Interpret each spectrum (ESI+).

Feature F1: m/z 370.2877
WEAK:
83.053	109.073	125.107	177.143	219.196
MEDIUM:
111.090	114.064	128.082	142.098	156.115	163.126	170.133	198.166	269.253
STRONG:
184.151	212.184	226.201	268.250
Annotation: Low-mass fragments fit 128.082 C5H10N3O+, 125.107 C7H13N2+. tR 1.3 min.

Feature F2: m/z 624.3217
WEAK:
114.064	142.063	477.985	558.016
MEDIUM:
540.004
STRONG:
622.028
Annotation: Best ion formula, uncertain: C28H50NO14+. The call may need more than this one scan. Some main peaks are unassigned, so the spectrum may be mixed. tR 1.8 min.

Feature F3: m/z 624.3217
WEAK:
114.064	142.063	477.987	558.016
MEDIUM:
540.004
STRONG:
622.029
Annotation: Best ion formula, uncertain: C28H50NO14+. The call may need more than this one scan. Some main peaks are unassigned, so the spectrum may be mixed. tR 1.7 min.

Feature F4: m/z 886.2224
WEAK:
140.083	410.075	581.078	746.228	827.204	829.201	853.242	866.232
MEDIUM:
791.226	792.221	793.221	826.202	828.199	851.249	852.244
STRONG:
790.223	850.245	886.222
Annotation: Mass differences fit HCl to 850.245, C2H4O2 to 826.202. tR 2.3 min.

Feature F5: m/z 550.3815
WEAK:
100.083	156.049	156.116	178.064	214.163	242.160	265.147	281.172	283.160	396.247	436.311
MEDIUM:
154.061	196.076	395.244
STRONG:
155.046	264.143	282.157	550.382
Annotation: Low-mass fragments fit 155.046 C6H7N2O3+, 154.061 C6H8N3O2+. tR 1.6 min.

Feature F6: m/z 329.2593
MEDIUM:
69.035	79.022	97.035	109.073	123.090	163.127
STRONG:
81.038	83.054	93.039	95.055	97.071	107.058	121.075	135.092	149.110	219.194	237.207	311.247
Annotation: [M+H]+ of C21H32N2O; probably Stanozolol, CC12Cc3c[nH]nc3CC1CCC1C2CCC2(C)C1CCC2(C)O or a near isomer. Some main peaks are unassigned, so the spectrum may be mixed. tR 2.1 min.

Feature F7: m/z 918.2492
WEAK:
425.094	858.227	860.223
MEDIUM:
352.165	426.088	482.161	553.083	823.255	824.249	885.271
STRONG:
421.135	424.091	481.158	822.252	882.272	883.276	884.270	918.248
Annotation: Mass differences fit HCl to 882.272, C2H4O2 to 858.227. tR 2.2 min.

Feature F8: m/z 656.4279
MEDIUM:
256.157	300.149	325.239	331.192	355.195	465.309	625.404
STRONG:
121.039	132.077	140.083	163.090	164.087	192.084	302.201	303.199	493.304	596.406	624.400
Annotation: Mass differences fit CH4O to 624.400, C2H4O2 to 596.406. tR 2.3 min.

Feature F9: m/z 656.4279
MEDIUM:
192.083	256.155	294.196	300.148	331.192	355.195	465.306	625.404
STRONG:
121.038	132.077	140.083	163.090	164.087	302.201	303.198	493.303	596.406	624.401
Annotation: Mass differences fit CH4O to 624.401, C2H4O2 to 596.406. tR 2.3 min.

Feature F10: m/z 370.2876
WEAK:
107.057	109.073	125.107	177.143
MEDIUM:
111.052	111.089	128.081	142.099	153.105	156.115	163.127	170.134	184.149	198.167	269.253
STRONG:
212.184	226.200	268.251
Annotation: Low-mass fragments fit 128.081 C5H10N3O+. tR 1.3 min.

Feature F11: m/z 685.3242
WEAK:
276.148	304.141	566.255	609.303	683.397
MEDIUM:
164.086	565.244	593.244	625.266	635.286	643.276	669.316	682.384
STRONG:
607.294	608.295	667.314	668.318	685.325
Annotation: Best ion formula, uncertain: C38H45N4O8+. tR 2.7 min.
Fragment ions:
565.244 C33H33N4O5+ (loss of C5H12O3)
566.255 C35H36NO6+ (loss of C3H9N3O2)
625.266 C35H37N4O7+ (loss of C3H8O)
635.286 C37H39N4O6+ (loss of CH6O2)
643.276 C35H39N4O8+ (loss of C3H6)
667.314 C38H43N4O7+ (loss of H2O)
685.325 precursor

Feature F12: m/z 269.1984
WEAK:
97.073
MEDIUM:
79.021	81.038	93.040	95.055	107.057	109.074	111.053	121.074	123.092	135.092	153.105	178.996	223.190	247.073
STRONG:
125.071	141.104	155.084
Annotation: Low-mass fragments fit 135.092 C8H11N2+, 125.071 C6H9N2O+, 123.092 C7H11N2+. tR 1.9 min.

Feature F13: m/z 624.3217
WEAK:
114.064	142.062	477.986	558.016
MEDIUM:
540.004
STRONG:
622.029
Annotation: Best ion formula, uncertain: C28H50NO14+. The call may need more than this one scan. Some main peaks are unassigned, so the spectrum may be mixed. tR 1.7 min.

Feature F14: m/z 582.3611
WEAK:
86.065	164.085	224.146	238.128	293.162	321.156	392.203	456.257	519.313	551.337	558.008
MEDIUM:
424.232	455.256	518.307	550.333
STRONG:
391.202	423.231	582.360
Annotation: Mass differences fit CH4O to 550.333. tR 2.5 min.

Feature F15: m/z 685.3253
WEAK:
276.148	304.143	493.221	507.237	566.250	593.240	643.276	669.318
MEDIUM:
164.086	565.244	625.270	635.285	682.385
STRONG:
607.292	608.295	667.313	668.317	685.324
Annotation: Best ion formula, uncertain: C38H45N4O8+. tR 2.7 min.
Fragment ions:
493.221 C29H33O7+ (loss of C9H12N4O)
565.244 C33H33N4O5+ (loss of C5H12O3)
607.292 C36H39N4O5+ (loss of C2H6O3)
635.285 C37H39N4O6+ (loss of CH6O2)
643.276 C35H39N4O8+ (loss of C3H6)
667.313 C38H43N4O7+ (loss of H2O)
685.324 precursor

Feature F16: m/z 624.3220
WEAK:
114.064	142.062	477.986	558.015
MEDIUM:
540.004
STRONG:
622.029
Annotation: Best ion formula, uncertain: C28H50NO14+. The call may need more than this one scan. Some main peaks are unassigned, so the spectrum may be mixed. tR 1.7 min.

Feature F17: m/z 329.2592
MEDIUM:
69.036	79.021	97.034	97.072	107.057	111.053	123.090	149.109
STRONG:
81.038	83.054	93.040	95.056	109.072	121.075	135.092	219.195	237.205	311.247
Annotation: Best ion formula, uncertain: C21H33N2O+. Some main peaks are unassigned, so the spectrum may be mixed. tR 2.1 min.

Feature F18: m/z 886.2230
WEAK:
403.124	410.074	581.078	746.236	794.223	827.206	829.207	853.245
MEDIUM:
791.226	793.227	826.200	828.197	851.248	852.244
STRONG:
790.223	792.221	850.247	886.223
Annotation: Mass differences fit HCl to 850.247, C2H4O2 to 826.200. tR 2.3 min.

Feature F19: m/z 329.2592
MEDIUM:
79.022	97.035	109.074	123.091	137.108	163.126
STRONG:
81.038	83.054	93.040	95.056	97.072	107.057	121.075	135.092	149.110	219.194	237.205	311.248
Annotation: Best ion formula, uncertain: C21H33N2O+. Some main peaks are unassigned, so the spectrum may be mixed. tR 2.1 min.

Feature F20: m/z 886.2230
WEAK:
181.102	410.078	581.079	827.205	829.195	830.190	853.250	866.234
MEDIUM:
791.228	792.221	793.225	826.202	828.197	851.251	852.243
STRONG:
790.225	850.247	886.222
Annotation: Mass differences fit HCl to 850.247, C2H4O2 to 826.202. tR 2.4 min.

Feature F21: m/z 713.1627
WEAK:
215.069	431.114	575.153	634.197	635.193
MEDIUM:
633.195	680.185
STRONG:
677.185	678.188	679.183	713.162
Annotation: Mass differences fit HCl to 677.185, HPO3 to 633.195. tR 1.6 min.

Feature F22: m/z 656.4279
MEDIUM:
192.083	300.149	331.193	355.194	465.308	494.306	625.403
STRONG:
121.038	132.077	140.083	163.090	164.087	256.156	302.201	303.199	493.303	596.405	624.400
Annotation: Mass differences fit CH4O to 624.400, C2H4O2 to 596.405. tR 2.4 min.

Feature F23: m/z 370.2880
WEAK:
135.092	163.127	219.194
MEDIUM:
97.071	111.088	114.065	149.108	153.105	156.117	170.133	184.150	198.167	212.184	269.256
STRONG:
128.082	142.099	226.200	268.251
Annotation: Low-mass fragments fit 135.092 C8H11N2+, 128.082 C5H10N3O+. tR 1.4 min.

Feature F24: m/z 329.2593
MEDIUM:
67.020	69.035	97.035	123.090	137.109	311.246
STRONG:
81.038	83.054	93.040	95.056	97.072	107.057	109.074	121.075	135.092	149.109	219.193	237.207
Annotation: Best ion formula, uncertain: C21H33N2O+. Some main peaks are unassigned, so the spectrum may be mixed. tR 2.1 min.

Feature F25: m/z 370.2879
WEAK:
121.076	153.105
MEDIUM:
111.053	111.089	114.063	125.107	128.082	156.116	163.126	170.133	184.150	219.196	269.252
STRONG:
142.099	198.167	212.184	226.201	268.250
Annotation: Low-mass fragments fit 128.082 C5H10N3O+, 121.076 C7H9N2+. tR 1.4 min.

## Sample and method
Source: Moorena bouillonii
Acquired on: impact HD
Setting: Lakshadweep Islands
Latitude and longitude as deposited: 10.57 N, 72.63 E
Shrimp association: shrimp
Material: cyanobacterial biomass
Extract: dichloromethane-methanol (2:1)
Study: Moorena bouillonii extracts
Keywords: Cyanobacterium, Moorena bouillonii
MassIVE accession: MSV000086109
